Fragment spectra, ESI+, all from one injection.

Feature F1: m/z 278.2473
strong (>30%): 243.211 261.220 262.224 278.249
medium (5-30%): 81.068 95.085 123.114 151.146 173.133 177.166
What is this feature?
Composition C18H32NO+; not identified further. Retention 316 s.

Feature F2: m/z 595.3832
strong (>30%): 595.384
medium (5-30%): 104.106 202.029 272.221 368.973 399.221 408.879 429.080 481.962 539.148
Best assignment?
Fragments with one fitting formula: 104.106 C5H14NO+. Commonly read as 104.106 (choline), though other structures fit. No confident formula. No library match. Retention 323 s.

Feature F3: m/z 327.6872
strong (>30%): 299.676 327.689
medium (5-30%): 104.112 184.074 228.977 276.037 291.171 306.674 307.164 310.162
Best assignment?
No confident formula. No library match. Retention 328 s.

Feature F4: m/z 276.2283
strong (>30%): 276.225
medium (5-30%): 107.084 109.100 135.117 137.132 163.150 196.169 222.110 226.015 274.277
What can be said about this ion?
Fragments with one fitting formula: 137.132 C10H17+. No confident formula. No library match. Retention 333 s.

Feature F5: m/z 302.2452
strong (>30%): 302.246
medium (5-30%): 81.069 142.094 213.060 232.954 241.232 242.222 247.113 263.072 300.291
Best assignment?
Best ion formula, uncertain: C18H33NNaO+. This ion alone may not settle the call. Retention 357 s.

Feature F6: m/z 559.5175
strong (>30%): 280.263 [C18H34NO+]
medium (5-30%): 163.147 [C12H19+] 179.137 245.218 263.234 264.239 281.271 282.921 302.246 [C20H32NO+] 412.105
Best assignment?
Best ion formula, uncertain: C36H67N2O2+. This ion alone may not settle the call. Retention 359 s.

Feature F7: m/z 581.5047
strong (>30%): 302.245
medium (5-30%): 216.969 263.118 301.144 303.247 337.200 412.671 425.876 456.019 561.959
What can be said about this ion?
A weak lead: FA 18:2 amide, C18H33NO, [2M+Na]+. This ion alone may not settle the call. Retention 361 s.

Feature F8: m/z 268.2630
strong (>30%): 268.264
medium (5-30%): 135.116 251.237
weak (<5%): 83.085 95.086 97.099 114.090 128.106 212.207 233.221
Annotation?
A weak lead: FA 17:1 amide, C17H33NO, [M+H]+. Retention 370 s.

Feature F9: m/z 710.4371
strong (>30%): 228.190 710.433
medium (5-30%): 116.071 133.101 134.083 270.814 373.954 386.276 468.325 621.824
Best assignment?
Fragments with one fitting formula: 133.101 C10H13+, 116.071 C5H10NO2+. No confident formula. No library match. Retention 402 s.

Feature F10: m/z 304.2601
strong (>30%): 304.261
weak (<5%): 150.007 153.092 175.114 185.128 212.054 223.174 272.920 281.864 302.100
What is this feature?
Composition C18H35NNaO+; not identified further. This ion alone may not settle the call. Retention 426 s.

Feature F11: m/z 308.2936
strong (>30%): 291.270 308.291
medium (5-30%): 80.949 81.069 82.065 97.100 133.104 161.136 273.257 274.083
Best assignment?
Best ion formula, uncertain: C20H38NO+. Retention 433 s.

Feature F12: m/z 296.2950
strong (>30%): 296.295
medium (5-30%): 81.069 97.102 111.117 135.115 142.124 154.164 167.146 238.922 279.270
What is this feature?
Likely formula C19H37NO ([M+H]+, ion C19H38NO+). Retention 448 s.

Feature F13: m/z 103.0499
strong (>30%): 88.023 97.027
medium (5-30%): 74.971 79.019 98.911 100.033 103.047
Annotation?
Best ion formula, uncertain: C3H7N2O2+. A better scan would help confirm this. Much of the strong signal is not assigned to this ion. Retention 464 s.

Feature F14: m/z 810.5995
strong (>30%): 184.072 [C5H15NO4P+] 810.600 [C46H85NO8P+ (precursor)]
medium (5-30%): 125.001 [C2H6O4P+] 146.982 808.587
weak (<5%): 86.097 [C5H12N+] 254.881 464.345 644.789 749.501
Identity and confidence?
Likely the lipid PC 38:4 (C46H84NO8P, [M+H]+). Retention 478 s.

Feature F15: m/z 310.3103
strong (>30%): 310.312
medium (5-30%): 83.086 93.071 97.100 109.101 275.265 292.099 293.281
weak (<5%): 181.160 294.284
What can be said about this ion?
A weak lead: FA 20:1 amide, C20H39NO, [M+H]+. Retention 489 s.

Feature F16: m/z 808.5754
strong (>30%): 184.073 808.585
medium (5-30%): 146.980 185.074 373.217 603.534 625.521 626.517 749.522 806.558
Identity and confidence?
A weak lead: PC 38:6, C46H80NO8P, [M+H]+. What was isolated is the M+2 isotope of that ion. Retention 663 s.

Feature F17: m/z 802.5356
strong (>30%): 184.073 [C5H15NO4P+] 619.471 802.536 [C46H77NO8P+ (precursor)]
medium (5-30%): 146.981 313.274 [C19H37O3+] 620.477 621.482 743.448 744.472 749.506 [C43H74O8P+ (C3H3N lost)]
Annotation?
Best ion formula, uncertain: C46H77NO8P+. Class: Glycerophospholipids. Retention 679 s.

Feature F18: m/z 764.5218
strong (>30%): 184.071 623.502 [C41H67O4+] 624.502 625.511 762.506 764.524 [C43H75NO8P+ (precursor)]
medium (5-30%): 621.478 626.516 761.584 763.010
Identity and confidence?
Best ion formula, uncertain: C43H75NO8P+. Class: Glycerophospholipids. Retention 693 s.

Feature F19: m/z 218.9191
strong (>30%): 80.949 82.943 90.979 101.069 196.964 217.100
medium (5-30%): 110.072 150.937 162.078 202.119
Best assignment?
Reads as inorganic or metal-containing ion. A better scan would help confirm this. Retention 798 s.

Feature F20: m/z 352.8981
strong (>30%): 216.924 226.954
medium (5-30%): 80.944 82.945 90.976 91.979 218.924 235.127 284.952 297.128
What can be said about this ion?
Reads as inorganic or metal-containing ion. Retention 800 s.

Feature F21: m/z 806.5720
strong (>30%): 184.073 [C5H15NO4P+] 806.572 [C46H81NO8P+ (precursor)]
medium (5-30%): 226.951 804.557
weak (<5%): 124.998 146.979 186.079 216.921 749.522
What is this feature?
Likely formula C46H80NO8P ([M+H]+, ion C46H81NO8P+). Class: Glycerophospholipids. Retention 871 s.

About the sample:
Instrument: maXis
Run type: pooled QC
Project: CalTech murine model autism study
